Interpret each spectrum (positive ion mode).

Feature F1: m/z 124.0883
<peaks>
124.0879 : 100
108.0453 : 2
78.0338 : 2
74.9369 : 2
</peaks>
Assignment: Tentative composition C6H10N3+. This scan alone may not settle the call. It comes off at 11.7 min.

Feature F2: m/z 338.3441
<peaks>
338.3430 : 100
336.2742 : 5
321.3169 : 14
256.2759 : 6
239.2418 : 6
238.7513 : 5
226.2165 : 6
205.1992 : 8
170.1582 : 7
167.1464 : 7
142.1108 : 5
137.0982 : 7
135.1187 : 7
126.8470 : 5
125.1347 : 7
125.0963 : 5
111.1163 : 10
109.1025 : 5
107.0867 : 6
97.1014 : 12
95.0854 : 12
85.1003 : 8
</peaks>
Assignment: Tentative composition C22H44NO+. It comes off at 11.5 min.

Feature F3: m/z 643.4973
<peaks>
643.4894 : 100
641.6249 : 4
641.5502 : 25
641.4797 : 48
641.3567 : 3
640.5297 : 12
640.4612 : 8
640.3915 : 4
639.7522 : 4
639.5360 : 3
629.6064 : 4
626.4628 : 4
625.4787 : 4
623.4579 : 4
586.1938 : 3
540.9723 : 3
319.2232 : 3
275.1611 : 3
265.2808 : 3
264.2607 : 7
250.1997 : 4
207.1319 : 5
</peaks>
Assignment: Tentative composition C38H68NaO6+. This scan alone may not settle the call. It comes off at 11.5 min.

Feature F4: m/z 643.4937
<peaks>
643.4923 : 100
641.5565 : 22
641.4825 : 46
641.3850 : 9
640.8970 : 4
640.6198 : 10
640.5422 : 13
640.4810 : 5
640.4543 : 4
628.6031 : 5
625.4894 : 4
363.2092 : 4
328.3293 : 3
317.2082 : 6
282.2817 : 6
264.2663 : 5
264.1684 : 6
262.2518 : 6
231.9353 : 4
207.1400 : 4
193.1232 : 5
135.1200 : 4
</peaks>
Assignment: Tentative composition C38H68NaO6+. This scan alone may not settle the call. It comes off at 11.6 min.

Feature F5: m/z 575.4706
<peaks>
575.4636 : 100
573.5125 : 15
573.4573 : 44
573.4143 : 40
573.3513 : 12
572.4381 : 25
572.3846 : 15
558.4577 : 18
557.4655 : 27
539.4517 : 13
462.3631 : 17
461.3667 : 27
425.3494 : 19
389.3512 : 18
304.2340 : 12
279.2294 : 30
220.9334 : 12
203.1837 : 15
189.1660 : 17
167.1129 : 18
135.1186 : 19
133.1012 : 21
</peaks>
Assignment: Tentative composition C36H63O5+. This scan alone may not settle the call. It comes off at 11.3 min.

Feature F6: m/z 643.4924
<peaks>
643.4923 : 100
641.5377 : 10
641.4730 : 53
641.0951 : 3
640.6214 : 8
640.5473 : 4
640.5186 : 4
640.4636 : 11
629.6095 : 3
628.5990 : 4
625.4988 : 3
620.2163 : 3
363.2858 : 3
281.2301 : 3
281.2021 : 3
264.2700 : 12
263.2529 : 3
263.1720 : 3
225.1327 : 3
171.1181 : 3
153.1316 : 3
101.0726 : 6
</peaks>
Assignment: Tentative composition C38H68NaO6+. This scan alone may not settle the call. It comes off at 11.6 min.

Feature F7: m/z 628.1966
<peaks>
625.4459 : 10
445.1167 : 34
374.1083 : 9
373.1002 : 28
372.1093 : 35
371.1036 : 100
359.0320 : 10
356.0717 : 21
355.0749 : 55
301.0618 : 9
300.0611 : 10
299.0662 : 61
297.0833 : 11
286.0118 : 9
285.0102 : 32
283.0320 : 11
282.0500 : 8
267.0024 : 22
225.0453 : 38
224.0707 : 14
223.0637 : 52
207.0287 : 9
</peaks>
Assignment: Likely siloxane background ion. It comes off at 11.3 min.

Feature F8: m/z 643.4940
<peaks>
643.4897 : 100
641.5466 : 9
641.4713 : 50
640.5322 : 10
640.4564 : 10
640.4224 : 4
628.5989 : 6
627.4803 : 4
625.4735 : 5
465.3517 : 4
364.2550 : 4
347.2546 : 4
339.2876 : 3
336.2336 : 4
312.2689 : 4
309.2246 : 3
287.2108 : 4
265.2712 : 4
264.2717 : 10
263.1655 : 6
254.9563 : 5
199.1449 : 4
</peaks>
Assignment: Tentative composition C38H68NaO6+. This scan alone may not settle the call. It comes off at 11.5 min.

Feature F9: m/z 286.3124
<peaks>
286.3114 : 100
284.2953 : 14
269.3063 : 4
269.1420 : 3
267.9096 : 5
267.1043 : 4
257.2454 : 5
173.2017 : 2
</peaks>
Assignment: Ion formula C18H40NO+; adduct and structure open. This scan alone may not settle the call. It comes off at 11.5 min.

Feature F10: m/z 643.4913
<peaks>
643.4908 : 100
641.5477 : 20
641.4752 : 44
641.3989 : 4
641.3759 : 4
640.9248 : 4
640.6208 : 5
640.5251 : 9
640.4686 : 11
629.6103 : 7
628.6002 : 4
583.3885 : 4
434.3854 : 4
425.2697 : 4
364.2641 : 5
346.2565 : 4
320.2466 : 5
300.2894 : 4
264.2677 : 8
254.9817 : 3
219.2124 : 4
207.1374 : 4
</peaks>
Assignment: Tentative composition C38H68NaO6+. This scan alone may not settle the call. It comes off at 11.6 min.

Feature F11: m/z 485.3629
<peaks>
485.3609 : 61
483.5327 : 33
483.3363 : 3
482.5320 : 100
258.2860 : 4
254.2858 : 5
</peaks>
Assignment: Tentative composition C29H50NaO4+. Another ion of the same compound would help confirm this. Some main peaks are unassigned, so the spectrum may be mixed. It comes off at 11.9 min.

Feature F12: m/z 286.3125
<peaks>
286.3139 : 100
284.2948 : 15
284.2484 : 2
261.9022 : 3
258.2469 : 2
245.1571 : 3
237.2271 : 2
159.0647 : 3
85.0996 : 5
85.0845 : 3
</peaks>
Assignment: Formula candidates: C18H40NO+ (35% of fragment height). Fragments with one fitting formula: 85.0996 C6H13+. It comes off at 11.5 min.

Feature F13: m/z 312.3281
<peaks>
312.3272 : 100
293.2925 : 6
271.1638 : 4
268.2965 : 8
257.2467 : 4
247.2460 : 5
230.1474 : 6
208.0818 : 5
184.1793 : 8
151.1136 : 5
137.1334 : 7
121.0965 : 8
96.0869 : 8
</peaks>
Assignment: Tentative composition C20H42NO+. This scan alone may not settle the call. It comes off at 11.4 min.

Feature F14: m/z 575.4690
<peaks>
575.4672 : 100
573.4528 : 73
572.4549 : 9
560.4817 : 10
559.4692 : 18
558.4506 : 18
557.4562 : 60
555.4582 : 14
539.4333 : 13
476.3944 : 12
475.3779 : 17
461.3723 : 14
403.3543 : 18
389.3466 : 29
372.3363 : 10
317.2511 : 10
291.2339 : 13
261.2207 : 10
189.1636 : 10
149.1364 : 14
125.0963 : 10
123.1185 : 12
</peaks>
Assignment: Tentative composition C36H63O5+. This scan alone may not settle the call. It comes off at 11.6 min.

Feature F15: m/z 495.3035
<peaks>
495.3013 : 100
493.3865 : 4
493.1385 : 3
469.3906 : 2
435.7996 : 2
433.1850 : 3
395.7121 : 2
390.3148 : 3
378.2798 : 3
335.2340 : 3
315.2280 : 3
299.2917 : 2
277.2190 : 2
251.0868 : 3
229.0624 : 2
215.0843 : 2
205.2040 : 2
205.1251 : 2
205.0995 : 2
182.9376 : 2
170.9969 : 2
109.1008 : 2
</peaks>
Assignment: Tentative composition C29H45NaO3P+. Another ion of the same compound would help confirm this. It comes off at 11.6 min.

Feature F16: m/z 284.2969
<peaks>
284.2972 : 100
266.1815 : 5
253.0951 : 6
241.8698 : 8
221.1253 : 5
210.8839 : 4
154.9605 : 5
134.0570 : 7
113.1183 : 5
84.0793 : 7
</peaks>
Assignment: Tentative composition C18H38NO+. This scan alone may not settle the call. It comes off at 11.9 min.

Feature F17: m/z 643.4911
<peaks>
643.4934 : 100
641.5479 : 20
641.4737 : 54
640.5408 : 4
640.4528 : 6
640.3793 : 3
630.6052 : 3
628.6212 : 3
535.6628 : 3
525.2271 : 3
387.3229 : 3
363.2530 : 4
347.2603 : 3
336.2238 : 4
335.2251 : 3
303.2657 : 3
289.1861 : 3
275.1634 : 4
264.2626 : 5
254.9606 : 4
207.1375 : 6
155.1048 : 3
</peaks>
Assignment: Tentative composition C38H68NaO6+. This scan alone may not settle the call. It comes off at 11.6 min.

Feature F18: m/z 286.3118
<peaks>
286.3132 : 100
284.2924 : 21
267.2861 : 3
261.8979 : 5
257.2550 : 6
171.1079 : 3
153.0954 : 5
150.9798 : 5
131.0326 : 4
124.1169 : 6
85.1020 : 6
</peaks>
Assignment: Ion formula C18H40NO+; adduct and structure open. This scan alone may not settle the call. It comes off at 11.5 min.

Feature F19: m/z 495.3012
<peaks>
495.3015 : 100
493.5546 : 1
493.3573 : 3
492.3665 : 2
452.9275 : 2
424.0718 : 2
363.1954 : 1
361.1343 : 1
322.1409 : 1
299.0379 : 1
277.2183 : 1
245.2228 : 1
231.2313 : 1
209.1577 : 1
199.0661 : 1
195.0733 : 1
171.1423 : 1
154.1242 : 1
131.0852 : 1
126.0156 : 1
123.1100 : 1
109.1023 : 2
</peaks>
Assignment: Ion formula C29H45NaO3P+; adduct and structure open. Another ion of the same compound would help confirm this. It comes off at 11.7 min.

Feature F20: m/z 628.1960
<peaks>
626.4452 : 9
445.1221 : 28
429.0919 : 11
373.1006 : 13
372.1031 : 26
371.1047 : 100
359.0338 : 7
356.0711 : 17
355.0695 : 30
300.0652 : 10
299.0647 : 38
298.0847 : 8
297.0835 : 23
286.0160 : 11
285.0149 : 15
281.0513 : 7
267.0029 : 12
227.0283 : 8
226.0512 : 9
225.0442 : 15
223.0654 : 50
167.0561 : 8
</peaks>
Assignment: Likely siloxane background ion. It comes off at 11.4 min.

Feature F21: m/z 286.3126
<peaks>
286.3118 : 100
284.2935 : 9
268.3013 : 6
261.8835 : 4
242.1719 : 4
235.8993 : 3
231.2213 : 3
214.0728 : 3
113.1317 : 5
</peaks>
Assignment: Tentative composition C18H40NO+. This scan alone may not settle the call. It comes off at 11.5 min.

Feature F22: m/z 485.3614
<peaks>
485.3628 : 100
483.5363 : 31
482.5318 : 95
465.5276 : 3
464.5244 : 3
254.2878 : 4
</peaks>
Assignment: Tentative composition C29H50NaO4+. Another ion of the same compound would help confirm this. Some main peaks are unassigned, so the spectrum may be mixed. It comes off at 11.8 min.

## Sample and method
Source: Mus musculus
Instrument: maXis
Preparation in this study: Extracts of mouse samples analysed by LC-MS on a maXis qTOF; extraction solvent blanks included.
Run details: model: MUP-uPA; genotype: Cd8a knockout
Data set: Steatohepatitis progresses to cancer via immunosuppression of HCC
